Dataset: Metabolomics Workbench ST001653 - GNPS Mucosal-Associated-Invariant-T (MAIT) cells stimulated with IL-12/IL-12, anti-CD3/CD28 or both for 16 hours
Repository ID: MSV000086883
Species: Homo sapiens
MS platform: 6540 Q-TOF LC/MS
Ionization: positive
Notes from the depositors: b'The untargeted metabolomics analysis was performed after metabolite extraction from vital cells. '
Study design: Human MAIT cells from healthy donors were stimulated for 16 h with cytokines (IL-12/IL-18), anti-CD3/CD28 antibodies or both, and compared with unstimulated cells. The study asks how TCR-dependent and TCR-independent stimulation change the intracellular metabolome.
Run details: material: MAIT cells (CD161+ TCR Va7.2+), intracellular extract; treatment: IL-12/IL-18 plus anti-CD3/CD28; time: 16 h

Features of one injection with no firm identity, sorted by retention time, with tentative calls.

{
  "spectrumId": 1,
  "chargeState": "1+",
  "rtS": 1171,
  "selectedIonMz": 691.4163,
  "ms2": [[284.907, 18], [301.141, 74, "C16H22NaO4+"], [302.143, 21], [413.265, 100, "C24H38NaO4+"], [414.268, 61], [422.882, 14], [486.861, 13], [506.383, 11], [534.336, 15, "C34H46O5+•"], [595.927, 17]]
}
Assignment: Likely formula C40H60O8 ([M+Na]+, ion C40H60NaO8+). A better scan would help confirm this. Estimated probability 0.76.

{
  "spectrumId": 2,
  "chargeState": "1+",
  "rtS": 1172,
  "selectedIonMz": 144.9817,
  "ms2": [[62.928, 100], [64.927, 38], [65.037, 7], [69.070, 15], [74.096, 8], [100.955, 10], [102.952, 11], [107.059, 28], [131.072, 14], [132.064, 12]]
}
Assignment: Likely inorganic or metal-containing ion. A better scan would help confirm this. Estimated probability 0.73.

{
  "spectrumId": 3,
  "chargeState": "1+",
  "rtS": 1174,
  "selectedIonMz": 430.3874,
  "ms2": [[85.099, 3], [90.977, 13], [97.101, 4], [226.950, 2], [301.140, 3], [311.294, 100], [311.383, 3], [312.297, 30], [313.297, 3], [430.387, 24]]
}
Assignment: Formula candidates: C25H52NO4+, score 0.11.

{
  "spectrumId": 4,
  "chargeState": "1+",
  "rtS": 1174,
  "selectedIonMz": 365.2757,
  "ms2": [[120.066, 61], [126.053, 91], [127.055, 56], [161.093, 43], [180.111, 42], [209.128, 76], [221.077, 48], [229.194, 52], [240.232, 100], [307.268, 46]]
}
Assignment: Unknown.

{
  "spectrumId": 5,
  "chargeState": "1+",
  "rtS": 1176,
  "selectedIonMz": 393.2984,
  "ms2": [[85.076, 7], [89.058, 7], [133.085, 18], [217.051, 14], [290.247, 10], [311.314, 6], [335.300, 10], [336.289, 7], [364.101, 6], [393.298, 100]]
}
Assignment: Not annotated.

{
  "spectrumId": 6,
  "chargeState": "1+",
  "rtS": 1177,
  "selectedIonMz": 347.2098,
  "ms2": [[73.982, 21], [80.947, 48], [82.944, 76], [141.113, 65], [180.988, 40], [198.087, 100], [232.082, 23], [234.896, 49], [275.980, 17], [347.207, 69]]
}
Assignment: The ion is C21H28N2NaO+. Another ion of the same compound would help confirm this. Much of the strong signal is not assigned to this ion.

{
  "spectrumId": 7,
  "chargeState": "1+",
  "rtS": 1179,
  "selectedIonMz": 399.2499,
  "ms2": [[83.086, 40, "C6H11+"], [90.976, 8], [98.984, 30, "H4O4P+"], [101.095, 68, "C6H13O+"], [124.999, 8, "C2H6O4P+"], [143.010, 8, "C2H8O5P+"], [199.072, 75, "C6H16O5P+"], [299.162, 12, "C12H28O6P+"], [311.294, 100], [312.295, 23]]
}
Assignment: The ion is C18H40O7P+. Estimated probability 0.99.

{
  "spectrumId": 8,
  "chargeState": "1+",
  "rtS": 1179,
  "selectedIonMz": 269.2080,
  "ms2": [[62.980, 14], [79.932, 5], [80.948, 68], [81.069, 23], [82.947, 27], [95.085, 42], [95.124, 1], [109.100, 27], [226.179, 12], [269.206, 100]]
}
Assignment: No annotation.

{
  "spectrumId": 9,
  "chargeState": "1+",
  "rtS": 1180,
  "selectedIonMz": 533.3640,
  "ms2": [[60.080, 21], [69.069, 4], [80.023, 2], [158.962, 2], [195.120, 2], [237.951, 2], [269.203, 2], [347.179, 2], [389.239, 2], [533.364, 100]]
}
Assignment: Tentative composition C26H54NaO9+. Another ion of the same compound would help confirm this.

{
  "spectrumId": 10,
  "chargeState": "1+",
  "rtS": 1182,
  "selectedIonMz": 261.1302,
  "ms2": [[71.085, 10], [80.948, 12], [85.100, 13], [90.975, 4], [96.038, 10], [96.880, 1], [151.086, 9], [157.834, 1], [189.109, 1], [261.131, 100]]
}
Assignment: Unknown.

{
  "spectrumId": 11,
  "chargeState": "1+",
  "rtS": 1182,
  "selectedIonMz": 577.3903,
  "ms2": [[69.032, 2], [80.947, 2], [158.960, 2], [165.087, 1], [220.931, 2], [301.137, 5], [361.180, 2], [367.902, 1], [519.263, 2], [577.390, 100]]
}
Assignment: Tentative composition C28H58NaO10+. Another ion of the same compound would help confirm this.

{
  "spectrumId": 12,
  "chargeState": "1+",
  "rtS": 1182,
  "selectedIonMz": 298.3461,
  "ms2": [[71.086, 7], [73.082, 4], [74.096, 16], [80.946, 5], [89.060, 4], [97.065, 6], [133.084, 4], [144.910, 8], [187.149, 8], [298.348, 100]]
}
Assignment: The ion is C20H44N+.

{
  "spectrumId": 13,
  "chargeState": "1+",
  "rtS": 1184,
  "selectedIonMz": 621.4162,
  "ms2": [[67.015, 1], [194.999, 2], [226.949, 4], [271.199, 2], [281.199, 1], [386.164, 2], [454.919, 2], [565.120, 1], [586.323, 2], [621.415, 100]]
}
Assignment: Tentative composition C30H62NaO11+. Another ion of the same compound would help confirm this.

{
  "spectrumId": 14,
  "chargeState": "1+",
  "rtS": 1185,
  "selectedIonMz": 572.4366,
  "ms2": [[71.085, 91, "C5H11+"], [85.101, 53, "C6H13+"], [89.059, 70, "C4H9O2+"], [117.090, 27, "C6H13O2+"], [133.087, 100, "C6H13O3+"], [142.937, 28], [185.187, 25], [288.920, 25], [555.407, 64, "C28H59O10+ (loss of NH3)"], [556.409, 33]]
}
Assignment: Likely formula C28H58O10 ([M+NH4]+, ion C28H62NO10+). Estimated probability 0.80.
Possible structures for C28H58O10 [M+NH4]+ (probability): CCCCCCCCCCOCCOCCOCCOCCOCCOCCOCCOCCOCCO, p=45%; other, p=55%

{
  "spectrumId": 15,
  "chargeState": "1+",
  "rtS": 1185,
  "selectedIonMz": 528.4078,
  "ms2": [[71.086, 30, "C5H11+"], [85.100, 100, "C6H13+"], [89.059, 29, "C4H9O2+"], [99.117, 33, "C7H15+"], [130.158, 41], [133.085, 48, "C6H13O3+"], [179.895, 18], [195.068, 15], [262.922, 12], [511.382, 27, "C26H55O9+ (loss of NH3)"]]
}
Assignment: Tentatively CCCCCCCCCCOCCOCCOCCOCCOCCOCCOCCOCCO or a related isomer (C26H54O9, [M+NH4]+). A better scan would help confirm this. Estimated probability 0.62.
Possible structures for C26H54O9 [M+NH4]+ (probability): CCCCCCCCCCOCCOCCOCCOCCOCCOCCOCCOCCO, p=62%; other, p=38%
